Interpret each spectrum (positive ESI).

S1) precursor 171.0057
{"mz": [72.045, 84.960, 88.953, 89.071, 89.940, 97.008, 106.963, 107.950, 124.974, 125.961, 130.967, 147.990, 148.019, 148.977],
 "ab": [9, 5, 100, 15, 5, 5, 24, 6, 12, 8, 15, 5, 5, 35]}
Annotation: Likely inorganic or metal-containing ion. Retention 627 s.

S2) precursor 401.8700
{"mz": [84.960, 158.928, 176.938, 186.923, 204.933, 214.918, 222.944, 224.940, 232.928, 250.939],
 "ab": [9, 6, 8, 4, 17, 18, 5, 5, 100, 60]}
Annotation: Likely inorganic or metal-containing ion. Retention 629 s.

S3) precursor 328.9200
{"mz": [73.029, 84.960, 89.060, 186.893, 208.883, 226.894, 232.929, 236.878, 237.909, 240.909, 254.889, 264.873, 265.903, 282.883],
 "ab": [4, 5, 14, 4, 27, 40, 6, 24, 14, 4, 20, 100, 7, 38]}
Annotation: Likely inorganic or metal-containing ion. Retention 630 s.

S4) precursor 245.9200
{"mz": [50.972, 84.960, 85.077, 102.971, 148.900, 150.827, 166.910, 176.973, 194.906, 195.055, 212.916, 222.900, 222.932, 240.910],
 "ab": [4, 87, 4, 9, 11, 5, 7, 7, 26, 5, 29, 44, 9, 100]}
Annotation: Likely inorganic or metal-containing ion. Retention 631 s.

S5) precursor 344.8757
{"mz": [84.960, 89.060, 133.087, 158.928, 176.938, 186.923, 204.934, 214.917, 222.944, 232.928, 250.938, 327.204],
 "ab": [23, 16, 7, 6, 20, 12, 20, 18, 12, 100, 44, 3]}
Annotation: Likely inorganic or metal-containing ion. Retention 632 s.

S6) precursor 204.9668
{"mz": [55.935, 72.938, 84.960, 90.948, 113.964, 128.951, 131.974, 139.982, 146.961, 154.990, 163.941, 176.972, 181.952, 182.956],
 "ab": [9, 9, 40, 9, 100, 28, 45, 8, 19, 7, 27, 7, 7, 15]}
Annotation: Likely inorganic or metal-containing ion. Retention 632 s.

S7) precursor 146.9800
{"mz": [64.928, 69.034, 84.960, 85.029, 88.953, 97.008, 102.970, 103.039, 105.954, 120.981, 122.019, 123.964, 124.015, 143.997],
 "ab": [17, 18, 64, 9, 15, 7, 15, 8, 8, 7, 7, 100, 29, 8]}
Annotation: Likely inorganic or metal-containing ion. Retention 632 s.

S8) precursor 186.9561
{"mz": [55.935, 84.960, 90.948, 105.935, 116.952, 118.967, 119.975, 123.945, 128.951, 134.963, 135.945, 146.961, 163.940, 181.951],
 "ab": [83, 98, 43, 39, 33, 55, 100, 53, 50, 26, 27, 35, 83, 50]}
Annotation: Likely inorganic or metal-containing ion. Retention 632 s.

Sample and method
Acquired on: Q Exactive
Method: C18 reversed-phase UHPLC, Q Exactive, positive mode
Run type: blank
Dataset: EMP 500 Metabolomics
Accession: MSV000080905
